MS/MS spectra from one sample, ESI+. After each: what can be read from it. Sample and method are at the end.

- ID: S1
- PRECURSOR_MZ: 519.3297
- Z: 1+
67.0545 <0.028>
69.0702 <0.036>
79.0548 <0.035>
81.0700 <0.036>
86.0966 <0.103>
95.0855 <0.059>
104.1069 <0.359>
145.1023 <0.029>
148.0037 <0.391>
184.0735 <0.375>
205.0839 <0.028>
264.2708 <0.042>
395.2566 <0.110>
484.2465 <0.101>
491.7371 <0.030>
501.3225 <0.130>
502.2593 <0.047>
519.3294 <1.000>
Small ions: 104.1069 C5H14NO+, 95.0855 C7H11+, 86.0966 C5H12N+, 81.0700 C6H9+, 79.0548 C6H7+, 69.0702 C5H9+, 67.0545 C5H7+. Possible markers: 104.1069 (choline). tR 5.7 min.

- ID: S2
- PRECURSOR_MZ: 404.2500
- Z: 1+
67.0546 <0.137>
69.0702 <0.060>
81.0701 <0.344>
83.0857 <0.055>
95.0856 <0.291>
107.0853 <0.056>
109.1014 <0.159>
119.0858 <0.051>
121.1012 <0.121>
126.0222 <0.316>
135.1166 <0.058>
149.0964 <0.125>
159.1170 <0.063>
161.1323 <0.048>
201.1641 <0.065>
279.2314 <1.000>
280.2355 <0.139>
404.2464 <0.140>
Small ions: 159.1170 C12H15+, 149.0964 C10H13O+, 135.1166 C10H15+, 121.1012 C9H13+, 119.0858 C9H11+, 109.1014 C8H13+, 107.0853 C8H11+, 95.0856 C7H11+, 83.0857 C6H11+, 81.0701 C6H9+, 69.0702 C5H9+, 67.0546 C5H7+. tR 5.6 min.

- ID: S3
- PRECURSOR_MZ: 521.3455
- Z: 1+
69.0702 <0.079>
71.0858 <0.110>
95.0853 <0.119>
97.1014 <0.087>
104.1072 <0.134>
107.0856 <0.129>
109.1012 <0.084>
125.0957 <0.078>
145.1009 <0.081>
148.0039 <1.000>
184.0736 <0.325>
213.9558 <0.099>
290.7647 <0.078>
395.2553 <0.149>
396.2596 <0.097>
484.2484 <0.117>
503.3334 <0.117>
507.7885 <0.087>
Small ions: 145.1009 C11H13+, 109.1012 C8H13+, 107.0856 C8H11+, 104.1072 C5H14NO+, 97.1014 C7H13+, 95.0853 C7H11+, 71.0858 C5H11+, 69.0702 C5H9+. tR 5.6 min.

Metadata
Species: Mus musculus
Mass spectrometer: Q Exactive
Latitude and longitude as deposited: 42.06 N, 87.67 W
Treatment: BBS (control)
Strain: C57BL/6N
Sleep: ad libitum
Material: stool
Extract: methanol-water (1:1)
Time: pre sleep deprivation
Method: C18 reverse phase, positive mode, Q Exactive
Project: ONR Primary - Stool
MassIVE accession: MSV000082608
